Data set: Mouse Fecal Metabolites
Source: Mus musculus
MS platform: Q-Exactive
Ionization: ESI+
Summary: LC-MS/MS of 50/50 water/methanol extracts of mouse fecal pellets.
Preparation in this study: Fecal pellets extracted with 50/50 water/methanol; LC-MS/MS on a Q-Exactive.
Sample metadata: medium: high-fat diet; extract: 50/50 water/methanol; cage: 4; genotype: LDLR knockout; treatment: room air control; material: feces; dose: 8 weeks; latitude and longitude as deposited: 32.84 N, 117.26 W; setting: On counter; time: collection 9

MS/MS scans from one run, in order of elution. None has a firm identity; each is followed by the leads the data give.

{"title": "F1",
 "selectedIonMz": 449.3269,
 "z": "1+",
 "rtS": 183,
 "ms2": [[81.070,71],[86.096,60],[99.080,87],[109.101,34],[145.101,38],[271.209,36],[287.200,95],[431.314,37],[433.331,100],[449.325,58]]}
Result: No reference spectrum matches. Formula candidates: C28H41N4O+, score 0.23. Precursor loses H2O to 431.314. Fragments with one fitting formula: 145.101 C11H13+, 109.101 C8H13+, 86.096 C5H12N+, 81.070 C6H9+. Commonly read as 86.096 (leucine or isoleucine immonium), though other structures fit.

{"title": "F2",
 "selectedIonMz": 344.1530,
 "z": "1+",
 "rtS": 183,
 "ms2": [[95.085,64,"C7H11+"],[107.086,43,"C8H11+"],[109.101,42,"C8H13+"],[121.101,87,"C9H13+"],[126.022,100,"C2H8NO3S+"],[135.082,40],[177.128,63,"C12H17O+"],[191.143,75,"C13H19O+"],[219.138,93,"C14H19O2+"],[221.153,52,"C14H21O2+"]]}
Result: Ion C16H26NO5S+, likely [M+H]+ of C16H25NO5S; structure open.

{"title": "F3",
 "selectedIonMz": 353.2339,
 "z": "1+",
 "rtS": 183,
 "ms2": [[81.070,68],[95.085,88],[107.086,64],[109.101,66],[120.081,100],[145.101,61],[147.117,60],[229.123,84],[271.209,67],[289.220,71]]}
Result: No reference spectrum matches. Formula candidates: C21H29N4O+, score 0.13. Precursor loses CH2O2 + H2O to 289.220. Fragments with one fitting formula: 147.117 C11H15+, 145.101 C11H13+, 120.081 C8H10N+, 109.101 C8H13+, 107.086 C8H11+, 95.085 C7H11+, 81.070 C6H9+. Commonly read as 120.081 (phenylalanine immonium), though other structures fit.

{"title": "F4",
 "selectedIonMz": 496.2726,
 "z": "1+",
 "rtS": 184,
 "ms2": [[126.022,100,"C2H8NO3S+"],[208.064,37,"C7H14NO4S+"],[227.143,17,"C16H19O+"],[335.236,57,"C24H31O+"],[336.239,18],[337.251,15,"C24H33O+"],[353.247,17,"C24H33O2+"],[460.252,17,"C26H38NO4S+ loss of 2 H2O"],[462.267,19],[478.262,25,"C26H40NO5S+ loss of H2O"]]}
Result: Ion C26H42NO6S+, likely [M+H-H2O]+ of C26H43NO7S; structure open. Class: Steroids and steroid derivatives.
Chance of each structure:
  CC(CCC(=O)NCCS(=O)(=O)O)C1CCC2C3=CCC4CC(O)CCC4(C)C3=CC(O)C21C as [M+H]+ (in silico) 0.10
  CC(CCC(=O)NCCS(=O)(=O)O)C1CCC2C3C(O)CC4CC(=O)CCC4(C)C3CC(O)C12C as [M+H-H2O]+ 0.09
  none of these 0.81

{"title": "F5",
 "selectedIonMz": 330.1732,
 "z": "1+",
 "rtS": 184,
 "ms2": [[95.086,52,"C7H11+"],[107.086,100,"C8H11+"],[109.101,43,"C8H13+"],[121.101,46,"C9H13+"],[126.022,37,"C2H8NO3S+"],[149.132,83,"C11H17+"],[187.148,34,"C14H19+"],[205.159,74,"C14H21O+"],[267.174,55],[285.184,53]]}
Result: Best ion formula, uncertain: C16H28NO4S+. This scan alone may not settle the call.

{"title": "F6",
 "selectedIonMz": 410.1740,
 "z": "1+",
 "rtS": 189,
 "ms2": [[95.085,2],[126.022,5,"C2H8NO3S+"],[231.149,5,"C14H19N2O+"],[243.149,100,"C15H19N2O+"],[244.152,18],[285.159,51,"C17H21N2O2+"],[286.162,11],[287.106,2],[410.173,14,"precursor"]]}
Result: Best ion formula, uncertain: C19H28N3O5S+.

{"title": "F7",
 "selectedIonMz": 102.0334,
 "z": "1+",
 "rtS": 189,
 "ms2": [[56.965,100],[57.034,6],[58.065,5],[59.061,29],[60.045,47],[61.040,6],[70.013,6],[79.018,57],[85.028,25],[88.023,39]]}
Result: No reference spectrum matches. No formula scored well. Fragments with one fitting formula: 57.034 C3H5O+.

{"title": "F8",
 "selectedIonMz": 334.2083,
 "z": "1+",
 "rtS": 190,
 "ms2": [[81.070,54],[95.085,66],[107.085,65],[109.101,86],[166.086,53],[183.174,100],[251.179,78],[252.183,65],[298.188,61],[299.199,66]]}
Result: Best ion formula, uncertain: C20H29O4+. The selected precursor is its M+1 isotope peak.

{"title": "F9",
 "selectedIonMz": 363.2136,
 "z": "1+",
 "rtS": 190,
 "ms2": [[105.070,15,"C8H9+"],[126.022,17],[147.117,29,"C11H15+"],[151.075,12,"C9H11O2+"],[175.112,100,"C12H15O+"],[176.115,15],[193.123,25,"C12H17O2+"],[345.206,64,"C21H29O4+ loss of H2O"],[346.214,20],[363.217,29,"precursor"]]}
Result: Best ion formula, uncertain: C21H31O5+. This scan alone may not settle the call.

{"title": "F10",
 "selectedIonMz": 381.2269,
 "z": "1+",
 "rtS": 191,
 "ms2": [[105.070,16,"C8H9+"],[147.117,43,"C11H15+"],[175.112,100,"C12H15O+"],[193.123,85,"C12H17O2+"],[228.048,37],[301.153,76],[345.206,51,"C21H29O4+ loss of 2 H2O"],[346.209,16],[363.216,72,"C21H31O5+ loss of H2O"],[364.219,20]]}
Result: Ion C21H33O6+, likely [M+H]+ of C21H32O6; structure open.

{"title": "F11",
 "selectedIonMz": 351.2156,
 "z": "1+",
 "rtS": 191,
 "ms2": [[81.070,54,"C6H9+"],[126.022,100],[145.101,53,"C11H13+"],[185.132,79,"C14H17+"],[211.148,99],[227.107,71],[269.189,78,"C19H25O+ loss of CH6O4"],[287.204,63],[315.194,77,"C20H27O3+ loss of 2 H2O"],[333.210,56]]}
Result: Ion C20H31O5+, likely [M+H]+ of C20H30O5; structure open.

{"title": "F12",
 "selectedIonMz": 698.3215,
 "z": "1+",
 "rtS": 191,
 "ms2": [[180.102,25,"C10H14NO2+"],[225.138,14],[271.143,14],[283.143,26],[301.153,23],[325.154,19],[408.159,14],[450.169,100],[451.174,39],[698.321,20,"precursor"]]}
Result: Ion C35H48N5O8S+, likely [M+H]+ of C35H47N5O8S; structure open.

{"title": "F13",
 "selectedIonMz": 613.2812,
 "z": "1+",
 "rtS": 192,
 "ms2": [[126.022,44,"C2H8NO3S+"],[208.064,16,"C7H14NO4S+"],[209.132,17],[227.143,16,"C16H19O+"],[319.241,25],[337.252,49],[462.267,100],[463.270,34],[480.278,30],[498.288,18,"C23H48NO6S2+"]]}
Result: Tentatively 3-Sulfocholyltaurine, CC(CCC(=O)NCCS(=O)(=O)O)C1CCC2C3C(O)CC4CC(OS(=O)(=O)O)CCC4(C)C3CC(O)C12C or a related isomer (C26H45NO10S2, [M+NH4]+).
Chance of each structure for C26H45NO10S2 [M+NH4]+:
  3-Sulfocholyltaurine, CC(CCC(=O)NCCS(=O)(=O)O)C1CCC2C3C(O)CC4CC(OS(=O)(=O)O)CCC4(C)C3CC(O)C12C 0.28
  CC(CCC(=O)NCCS(=O)(=O)O)C1CCC2C3C(OS(=O)(=O)O)CC4CC(O)CCC4(C)C3CC(O)C12C 0.14
  CC(CCC(=O)NCCS(=O)(=O)O)C1CCC2C3C(O)CC4CC(O)CCC4(C)C3CC(OS(=O)(=O)O)C12C (in silico) 0.03
  none of these 0.55

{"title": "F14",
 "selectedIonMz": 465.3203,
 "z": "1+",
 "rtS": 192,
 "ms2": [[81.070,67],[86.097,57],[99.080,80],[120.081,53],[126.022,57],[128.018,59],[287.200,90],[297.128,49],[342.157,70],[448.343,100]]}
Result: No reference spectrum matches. No formula scored well. Fragments with one fitting formula: 120.081 C8H10N+, 86.097 C5H12N+, 81.070 C6H9+. Commonly read as 120.081 (phenylalanine immonium), 86.097 (leucine or isoleucine immonium), though other structures fit.

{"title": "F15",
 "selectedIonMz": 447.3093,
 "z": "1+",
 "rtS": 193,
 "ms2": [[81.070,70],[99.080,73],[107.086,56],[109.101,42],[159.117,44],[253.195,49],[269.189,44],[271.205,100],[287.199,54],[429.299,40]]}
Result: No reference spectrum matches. No formula scored well. Precursor loses H2O to 429.299. Fragments with one fitting formula: 159.117 C12H15+, 109.101 C8H13+, 107.086 C8H11+, 81.070 C6H9+.
